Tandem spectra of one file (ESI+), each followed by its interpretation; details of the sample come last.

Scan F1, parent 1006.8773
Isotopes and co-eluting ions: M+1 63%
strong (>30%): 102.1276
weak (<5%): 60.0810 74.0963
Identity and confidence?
Tentative composition C65H116NO6+. (p = 0.82). RT 24.0 min. Energy setting: 27.5.

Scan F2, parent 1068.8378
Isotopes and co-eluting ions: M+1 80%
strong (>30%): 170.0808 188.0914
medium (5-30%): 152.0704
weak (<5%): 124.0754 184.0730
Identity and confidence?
By mass alone: 170.0808 C8H12NO3+, 152.0704 C8H10NO2+. RT 24.1 min. Energy setting: 27.5.

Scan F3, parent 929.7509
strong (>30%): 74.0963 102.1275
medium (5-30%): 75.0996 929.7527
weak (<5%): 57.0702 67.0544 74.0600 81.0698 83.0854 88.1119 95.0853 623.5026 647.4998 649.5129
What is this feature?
Tentative composition C59H102NaO6+. Much of the strong signal is not assigned to this ion. The spectrum may be mixed. RT 24.1 min. Energy setting: 27.5.

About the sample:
Instrument: Thermo Q Exactive Orbitrap
Study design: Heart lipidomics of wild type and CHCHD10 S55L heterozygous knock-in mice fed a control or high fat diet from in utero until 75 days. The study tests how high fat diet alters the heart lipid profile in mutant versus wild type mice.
Run type: pooled QC
Method: positive mode
Run details: material: Heart; treatment: Control Diet; sample source: Heart
Data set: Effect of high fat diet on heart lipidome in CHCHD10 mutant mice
